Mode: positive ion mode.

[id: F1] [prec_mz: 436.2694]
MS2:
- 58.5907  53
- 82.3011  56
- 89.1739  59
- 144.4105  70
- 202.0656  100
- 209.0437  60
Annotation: Tentative composition C24H38NO6+. A better scan would help confirm this. Some main peaks are unassigned, so the spectrum may be mixed. Elutes at 633 s. Collision energy 23.

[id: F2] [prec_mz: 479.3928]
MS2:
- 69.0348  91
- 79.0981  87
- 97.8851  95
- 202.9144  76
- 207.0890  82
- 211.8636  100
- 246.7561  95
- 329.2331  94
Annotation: Tentative composition C29H52NO4+. What was isolated is the M+1 isotope of that ion. The spectrum may be mixed. Elutes at 634 s. Collision energy 23.

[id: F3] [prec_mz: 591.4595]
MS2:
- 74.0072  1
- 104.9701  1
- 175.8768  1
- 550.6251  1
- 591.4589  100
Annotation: Tentative composition C34H64NaO6+. A better scan would help confirm this. Elutes at 634 s. Collision energy 23.

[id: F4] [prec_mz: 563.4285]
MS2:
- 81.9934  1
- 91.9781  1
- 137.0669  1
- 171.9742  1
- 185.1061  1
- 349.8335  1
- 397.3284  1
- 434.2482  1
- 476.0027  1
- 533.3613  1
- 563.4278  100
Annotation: Composition C32H60NaO6+; not identified further. This ion alone may not settle the call. Elutes at 634 s. Collision energy 23.

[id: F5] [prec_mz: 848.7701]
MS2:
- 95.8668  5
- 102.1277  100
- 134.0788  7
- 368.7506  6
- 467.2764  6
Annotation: Tentative composition C53H102NO6+. (p = 0.89). Elutes at 635 s. Collision energy 23.

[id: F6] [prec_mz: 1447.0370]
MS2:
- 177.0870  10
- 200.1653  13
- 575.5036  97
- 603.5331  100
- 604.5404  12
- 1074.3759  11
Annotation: Tentative composition C79H150NO17P2+. Some main peaks are unassigned, so the spectrum may be mixed. Elutes at 635 s. Collision energy 23.

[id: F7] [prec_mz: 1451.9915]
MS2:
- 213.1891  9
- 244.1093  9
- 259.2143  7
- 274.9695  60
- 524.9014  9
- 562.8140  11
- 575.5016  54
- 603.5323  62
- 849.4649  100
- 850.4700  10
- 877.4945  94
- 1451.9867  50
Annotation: Tentative composition C79H146NaO17P2+. Some main peaks are unassigned, so the spectrum may be mixed. Elutes at 636 s. Collision energy 23.

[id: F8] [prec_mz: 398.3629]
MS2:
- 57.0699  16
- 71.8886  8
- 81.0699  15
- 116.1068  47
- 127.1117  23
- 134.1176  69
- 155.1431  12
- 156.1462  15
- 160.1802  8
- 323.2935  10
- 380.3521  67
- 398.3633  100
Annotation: A weak lead: FA 18:1 amide of diisopropanolamine, C24H47NO3, [M+H]+. (p = 0.60) The spectrum may be mixed. Elutes at 636 s. Collision energy 23.
Assigned peaks: 57.0699 C4H9+ | 81.0699 C6H9+ | 116.1068 C6H14NO+ | 127.1117 C8H15O+ | 134.1176 C6H16NO2+ | 155.1431 C10H19O+ | 323.2935 C21H39O2+ (C3H9NO lost) | 380.3521 C24H46NO2+ (H2O lost) | 398.3633 precursor

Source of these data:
Source: Homo sapiens
Instrument: Thermo Orbitrap Exploris 240
Time: 72 hours post infection
Strain: HFF-hTERT fibroblasts
Treatment: mock infection
Material: cultured fibroblast cells
Run details: infection status: Uninfected
Data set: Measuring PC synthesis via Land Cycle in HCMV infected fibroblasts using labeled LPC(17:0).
